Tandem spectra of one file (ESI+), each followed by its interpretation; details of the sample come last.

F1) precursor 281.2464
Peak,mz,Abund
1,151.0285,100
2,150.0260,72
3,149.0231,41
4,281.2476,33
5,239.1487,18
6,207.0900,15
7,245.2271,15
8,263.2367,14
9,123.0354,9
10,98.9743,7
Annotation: Precursor loses H2O to 263.2367, 2 H2O to 245.2271. No confident formula. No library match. Observed at 1.1 min.

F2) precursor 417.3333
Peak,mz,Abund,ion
1,417.3375,100,precursor
2,381.3176,24,C27H41O+
3,399.3287,14,C27H43O2+
4,271.2034,4,
5,187.1495,4,C14H19+
6,97.0650,4,C6H9O+
7,135.1197,4,
8,269.1916,3,
9,149.0972,3,C10H13O+
10,121.0656,3,C8H9O+
Annotation: Ion C27H45O3+, likely [M+H]+ of C27H44O3; structure open. This scan alone may not settle the call. Observed at 1.1 min.
Possible structures for C27H44O3 [M+H]+ (probability): Secalciferol, C=C1CCC(O)CC1=CC=C1CCCC2(C)C1CCC2C(C)CCC(O)C(C)(C)O 29% | epoxy-7alpha-hydroxycholesterol, CC(CCC1OC1(C)C)C1CCC2C3C(O)C=C4CC(O)CCC4(C)C3CCC12C 23% | 3-hydroxy-5-cholestenoic acid, CC(CCCC(C)C1CCC2C3CC=C4CC(O)CCC4(C)C3CCC12C)C(=O)O 3% | other 45%

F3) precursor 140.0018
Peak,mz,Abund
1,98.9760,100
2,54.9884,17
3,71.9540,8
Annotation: Reads as inorganic or metal-containing ion. Observed at 1.1 min.

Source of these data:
Source: Homo sapiens
Method: QTOF positive mode
Material: white subcutaneous adipose tissue
Project: Metabolomics Workbench ST000662 - GNPS - Lipidomics of hormone-sensitive lipase variants
Keywords: Metabolomics Workbench, ST000662, MS analysis
